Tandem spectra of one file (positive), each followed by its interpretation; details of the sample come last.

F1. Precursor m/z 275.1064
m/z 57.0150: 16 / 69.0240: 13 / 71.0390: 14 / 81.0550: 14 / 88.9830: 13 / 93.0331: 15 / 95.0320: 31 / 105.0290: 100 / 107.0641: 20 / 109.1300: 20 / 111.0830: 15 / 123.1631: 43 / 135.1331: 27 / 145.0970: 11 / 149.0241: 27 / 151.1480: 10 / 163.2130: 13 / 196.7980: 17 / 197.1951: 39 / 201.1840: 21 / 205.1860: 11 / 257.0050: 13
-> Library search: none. No formula scored well. tR 42.5 min.

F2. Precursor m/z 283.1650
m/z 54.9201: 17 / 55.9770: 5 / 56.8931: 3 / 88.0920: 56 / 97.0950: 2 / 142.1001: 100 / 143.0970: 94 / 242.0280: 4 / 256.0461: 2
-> Best ion formula, uncertain: C14H23N2O4+. This scan alone may not settle the call. Much of the strong signal is not assigned to this ion. tR 42.5 min.

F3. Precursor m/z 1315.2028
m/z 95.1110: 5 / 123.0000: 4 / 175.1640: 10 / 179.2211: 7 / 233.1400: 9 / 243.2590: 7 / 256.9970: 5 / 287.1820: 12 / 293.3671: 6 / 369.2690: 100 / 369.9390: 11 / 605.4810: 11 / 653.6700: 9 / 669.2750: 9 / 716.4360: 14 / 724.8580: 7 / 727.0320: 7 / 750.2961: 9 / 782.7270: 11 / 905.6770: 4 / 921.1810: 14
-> Best ion formula, uncertain: C90H156NO4+. Another ion of the same compound would help confirm this. tR 42.6 min.

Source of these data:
Organism or sample type: Homo sapiens
MS platform: Orbitrap Eclipse
Preparation in this study: NIST SRM 1950 plasma lipid extract, capillary nanoLC, nanoelectrospray, Orbitrap Eclipse; data-dependent MS/MS acquired in Orbitrap or linear ion trap.
Sample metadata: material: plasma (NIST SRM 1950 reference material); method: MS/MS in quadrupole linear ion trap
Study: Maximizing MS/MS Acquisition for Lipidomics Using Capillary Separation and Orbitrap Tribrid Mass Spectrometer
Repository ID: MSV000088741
